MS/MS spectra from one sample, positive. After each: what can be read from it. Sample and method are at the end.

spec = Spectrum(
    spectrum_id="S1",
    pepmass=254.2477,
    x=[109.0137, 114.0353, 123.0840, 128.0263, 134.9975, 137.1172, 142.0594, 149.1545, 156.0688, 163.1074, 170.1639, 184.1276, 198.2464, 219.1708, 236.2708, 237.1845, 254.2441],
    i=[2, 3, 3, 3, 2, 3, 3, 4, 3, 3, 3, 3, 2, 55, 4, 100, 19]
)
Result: Ion formula C16H32NO+; adduct and structure open. This scan alone may not settle the call. Much of the strong signal is not assigned to this ion. Observed at 2157 s.

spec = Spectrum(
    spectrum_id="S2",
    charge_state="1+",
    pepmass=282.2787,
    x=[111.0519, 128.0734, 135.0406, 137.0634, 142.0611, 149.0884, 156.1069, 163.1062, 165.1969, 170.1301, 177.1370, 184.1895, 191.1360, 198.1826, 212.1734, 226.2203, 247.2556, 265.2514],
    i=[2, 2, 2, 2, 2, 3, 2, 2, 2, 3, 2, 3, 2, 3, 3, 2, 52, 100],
    assignment=["", "", "", "", "", "", "", "", "", "", "", "", "", "", "", "", "", "C18H33O+ (NH3 lost)"]
)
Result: Ion formula C18H36NO+; adduct and structure open. This scan alone may not settle the call. Observed at 2164 s.

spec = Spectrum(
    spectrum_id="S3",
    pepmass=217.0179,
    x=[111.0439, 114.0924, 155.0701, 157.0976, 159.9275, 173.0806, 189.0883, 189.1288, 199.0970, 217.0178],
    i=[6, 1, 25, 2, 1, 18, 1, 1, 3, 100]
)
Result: Low-mass fragments fit 111.0439 C6H7O2+. No formula scored well. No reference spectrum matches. Observed at 2169 s.

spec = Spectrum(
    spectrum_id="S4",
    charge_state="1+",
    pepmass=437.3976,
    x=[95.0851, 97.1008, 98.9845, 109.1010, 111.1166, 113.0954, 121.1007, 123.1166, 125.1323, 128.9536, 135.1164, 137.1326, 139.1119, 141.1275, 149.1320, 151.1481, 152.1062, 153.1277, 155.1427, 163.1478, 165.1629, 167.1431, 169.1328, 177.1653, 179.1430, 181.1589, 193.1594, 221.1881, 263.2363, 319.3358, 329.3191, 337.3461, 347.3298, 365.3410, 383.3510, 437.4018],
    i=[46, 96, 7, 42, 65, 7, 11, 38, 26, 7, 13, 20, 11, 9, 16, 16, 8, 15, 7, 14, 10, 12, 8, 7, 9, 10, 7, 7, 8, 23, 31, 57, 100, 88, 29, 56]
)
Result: Ranked ion formulas (unconfirmed): C28H53O3+, score 0.90. Under C28H53O3+: fragment formulas: 383.3510 C24H47O3+, 365.3410 C24H45O2+, 347.3298 C24H43O+, 337.3461 C23H45O+, 319.3358 C23H43+, 263.2363 C18H31O+, 193.1594 C13H21O+, 181.1589 C12H21O+, 179.1430 C12H19O+, 167.1431 C11H19O+, 165.1629 C12H21+, 163.1478 C12H19+, 155.1427 C10H19O+, 153.1277 C10H17O+, 151.1481 C11H19+, 149.1320 C11H17+, 141.1275 C9H17O+, 139.1119 C9H15O+, 137.1326 C10H17+, 135.1164 C10H15+, 125.1323 C9H17+, 123.1166 C9H15+, 121.1007 C9H13+, 113.0954 C7H13O+, 111.1166 C8H15+, 109.1010 C8H13+, 97.1008 C7H13+, 95.0851 C7H11+. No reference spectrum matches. Observed at 2172 s.

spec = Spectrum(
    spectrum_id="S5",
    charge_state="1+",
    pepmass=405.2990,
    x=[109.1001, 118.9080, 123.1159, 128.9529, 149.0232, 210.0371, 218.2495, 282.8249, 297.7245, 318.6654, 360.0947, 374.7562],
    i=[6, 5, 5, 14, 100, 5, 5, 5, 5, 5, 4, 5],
    assignment=["C8H13+", "", "C9H15+", "", "C8H5O3+", "", "", "", "", "", "", ""]
)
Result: Ion formula probably C25H41O4+. This scan alone may not settle the call. Observed at 2187 s.

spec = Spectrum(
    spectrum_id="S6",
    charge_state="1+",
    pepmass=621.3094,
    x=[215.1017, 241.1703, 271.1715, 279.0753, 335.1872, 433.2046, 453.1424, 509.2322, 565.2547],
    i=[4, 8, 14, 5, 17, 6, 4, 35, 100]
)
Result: Ion formula C33H51O7P2+; adduct and structure open. This scan alone may not settle the call. Observed at 2201 s.

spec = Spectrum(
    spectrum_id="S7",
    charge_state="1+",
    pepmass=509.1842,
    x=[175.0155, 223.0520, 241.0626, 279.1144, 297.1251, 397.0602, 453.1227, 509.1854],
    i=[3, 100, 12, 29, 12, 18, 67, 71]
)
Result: Reads as metal adduct ion. Observed at 2211 s.

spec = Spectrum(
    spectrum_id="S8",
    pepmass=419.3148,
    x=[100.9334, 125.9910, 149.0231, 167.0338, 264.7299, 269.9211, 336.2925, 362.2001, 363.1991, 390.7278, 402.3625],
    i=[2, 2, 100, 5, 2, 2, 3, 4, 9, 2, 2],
    assignment=["", "", "C8H5O3+", "C8H7O4+", "", "", "", "", "", "", ""]
)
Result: Tentatively Diisononyl phthalate, CC(C)CCCCCCOC(=O)c1ccccc1C(=O)OCCCCCCC(C)C or a related isomer (C26H42O4, [M+H]+). Observed at 2242 s.
Possible structures for C26H42O4 [M+H]+ (probability): Diisononyl phthalate, CC(C)CCCCCCOC(=O)c1ccccc1C(=O)OCCCCCCC(C)C: 30%; Octyl decyl phthalate, CCCCCCCCCCOC(=O)c1ccccc1C(=O)OCCCCCCCC: 6%; 2-(2,15-dimethylhexadecan-8-yloxycarbonyl)benzoic acid, CC(C)CCCCCCC(CCCCCC(C)C)OC(=O)c1ccccc1C(=O)O: 3%; 2-(16-methylheptadecoxycarbonyl)benzoic acid, CC(C)CCCCCCCCCCCCCCCOC(=O)c1ccccc1C(=O)O: 3%; not listed: 58%

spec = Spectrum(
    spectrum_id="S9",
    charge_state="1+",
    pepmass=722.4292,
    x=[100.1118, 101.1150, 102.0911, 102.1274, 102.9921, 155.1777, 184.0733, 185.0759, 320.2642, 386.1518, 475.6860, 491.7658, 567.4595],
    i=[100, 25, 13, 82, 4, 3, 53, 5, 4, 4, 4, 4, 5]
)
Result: Low-mass fragments fit 102.1274 C6H16N+, 102.0911 C5H12NO+, 100.1118 C6H14N+. No formula scored well. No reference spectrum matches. Observed at 2253 s.

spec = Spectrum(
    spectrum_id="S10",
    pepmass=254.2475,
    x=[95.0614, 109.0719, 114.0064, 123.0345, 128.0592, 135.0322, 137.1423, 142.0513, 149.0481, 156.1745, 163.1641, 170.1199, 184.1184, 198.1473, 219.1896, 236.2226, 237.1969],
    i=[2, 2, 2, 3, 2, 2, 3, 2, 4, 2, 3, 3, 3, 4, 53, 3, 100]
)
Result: Ion formula C16H32NO+; adduct and structure open. This scan alone may not settle the call. Much of the strong signal is not assigned to this ion. Observed at 2256 s.

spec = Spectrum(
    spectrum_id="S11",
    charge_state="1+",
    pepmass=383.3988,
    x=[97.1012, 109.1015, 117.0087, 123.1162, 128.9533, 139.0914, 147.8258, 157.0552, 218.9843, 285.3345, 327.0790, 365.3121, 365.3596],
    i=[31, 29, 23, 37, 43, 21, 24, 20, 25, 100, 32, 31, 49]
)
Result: Ion formula probably C24H51N2O+. This scan alone may not settle the call. Observed at 2264 s.

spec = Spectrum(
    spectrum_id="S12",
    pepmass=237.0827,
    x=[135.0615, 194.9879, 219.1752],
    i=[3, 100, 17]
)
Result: Probably not a sample metabolite as such: calcium adduct ion, CaC8H21O3S+. This scan alone may not settle the call. Observed at 2285 s.

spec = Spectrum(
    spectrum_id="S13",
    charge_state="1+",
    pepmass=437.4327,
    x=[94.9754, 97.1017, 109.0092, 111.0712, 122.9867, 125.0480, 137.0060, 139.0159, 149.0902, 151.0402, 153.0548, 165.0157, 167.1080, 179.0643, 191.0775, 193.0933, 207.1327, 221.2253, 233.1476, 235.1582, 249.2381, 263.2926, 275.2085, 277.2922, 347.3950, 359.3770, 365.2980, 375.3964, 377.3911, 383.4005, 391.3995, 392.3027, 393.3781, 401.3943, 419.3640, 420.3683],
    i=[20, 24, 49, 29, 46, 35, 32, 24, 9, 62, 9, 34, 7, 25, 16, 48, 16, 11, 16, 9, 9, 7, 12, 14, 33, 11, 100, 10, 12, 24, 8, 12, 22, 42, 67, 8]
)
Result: Ion formula C29H57O2+; adduct and structure open. This scan alone may not settle the call. Much of the strong signal is not assigned to this ion. Observed at 2287 s.

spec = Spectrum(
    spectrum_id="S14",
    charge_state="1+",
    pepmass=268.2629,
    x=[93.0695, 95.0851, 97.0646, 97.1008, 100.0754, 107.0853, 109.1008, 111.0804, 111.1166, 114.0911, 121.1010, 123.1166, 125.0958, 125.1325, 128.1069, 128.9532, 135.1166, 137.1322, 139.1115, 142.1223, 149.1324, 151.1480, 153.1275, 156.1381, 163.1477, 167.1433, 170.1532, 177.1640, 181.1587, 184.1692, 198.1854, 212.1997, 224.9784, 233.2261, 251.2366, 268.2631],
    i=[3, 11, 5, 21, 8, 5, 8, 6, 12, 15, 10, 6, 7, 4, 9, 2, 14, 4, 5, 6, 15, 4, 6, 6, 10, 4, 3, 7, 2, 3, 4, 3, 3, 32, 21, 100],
    assignment=["C7H9+", "C7H11+", "C6H9O+", "C7H13+", "C5H10NO+", "C8H11+", "C8H13+", "C7H11O+", "C8H15+", "C6H12NO+", "C9H13+", "C9H15+", "C8H13O+", "C9H17+", "C7H14NO+", "", "C10H15+", "C10H17+", "C9H15O+", "C8H16NO+", "", "C11H19+", "C10H17O+", "C9H18NO+", "", "C11H19O+", "C10H20NO+ (C7H14 lost)", "", "C12H21O+ (C5H13N lost)", "C11H22NO+ (C6H12 lost)", "C12H24NO+ (C5H10 lost)", "C13H26NO+ (C4H8 lost)", "", "C17H29+ (H2O + NH3 lost)", "C17H31O+ (NH3 lost)", "C17H34NO+ (precursor)"]
)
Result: Likely the lipid FA 17:1 amide (C17H33NO, [M+H]+). Observed at 2288 s.

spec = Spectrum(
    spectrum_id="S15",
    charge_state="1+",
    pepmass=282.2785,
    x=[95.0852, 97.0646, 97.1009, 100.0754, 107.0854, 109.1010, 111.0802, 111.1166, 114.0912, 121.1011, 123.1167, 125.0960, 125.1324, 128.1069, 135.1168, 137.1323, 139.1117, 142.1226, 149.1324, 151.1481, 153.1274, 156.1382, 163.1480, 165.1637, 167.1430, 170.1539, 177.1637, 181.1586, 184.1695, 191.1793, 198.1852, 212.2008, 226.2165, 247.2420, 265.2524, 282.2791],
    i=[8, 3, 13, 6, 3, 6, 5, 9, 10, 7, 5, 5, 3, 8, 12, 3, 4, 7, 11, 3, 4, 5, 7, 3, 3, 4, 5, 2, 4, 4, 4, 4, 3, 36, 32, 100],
    assignment=["C7H11+", "C6H9O+", "C7H13+", "C5H10NO+", "C8H11+", "C8H13+", "C7H11O+", "C8H15+", "C6H12NO+", "C9H13+", "C9H15+", "C8H13O+", "C9H17+", "C7H14NO+", "C10H15+", "C10H17+", "C9H15O+", "C8H16NO+", "C11H17+", "C11H19+", "C10H17O+", "C9H18NO+", "", "C12H21+", "C11H19O+", "C10H20NO+", "", "C12H21O+", "C11H22NO+ (C7H14 lost)", "", "C12H24NO+ (C6H12 lost)", "C13H26NO+ (C5H10 lost)", "C14H28NO+ (C4H8 lost)", "C18H31+ (H2O + NH3 lost)", "C18H33O+ (NH3 lost)", "C18H36NO+ (precursor)"]
)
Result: A weak lead: FA 18:1 amide, C18H35NO, [M+H]+. Observed at 2291 s.

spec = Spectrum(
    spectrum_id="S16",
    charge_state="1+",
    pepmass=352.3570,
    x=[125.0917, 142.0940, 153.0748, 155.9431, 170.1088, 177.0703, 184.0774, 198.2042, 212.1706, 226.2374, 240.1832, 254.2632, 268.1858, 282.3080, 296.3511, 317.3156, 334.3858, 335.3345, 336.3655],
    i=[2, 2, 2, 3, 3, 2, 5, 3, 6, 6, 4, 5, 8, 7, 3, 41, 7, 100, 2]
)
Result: Ion formula C23H46NO+; adduct and structure open. This scan alone may not settle the call. Observed at 2312 s.

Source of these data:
Organism or sample type: Homo sapiens
Mass spectrometer: LTQ Orbitrap Velos
This injection: time: 18 hours; material: Calu-3 2B4 cells; treatment: mock infection; method: lipidomics, positive mode
Project: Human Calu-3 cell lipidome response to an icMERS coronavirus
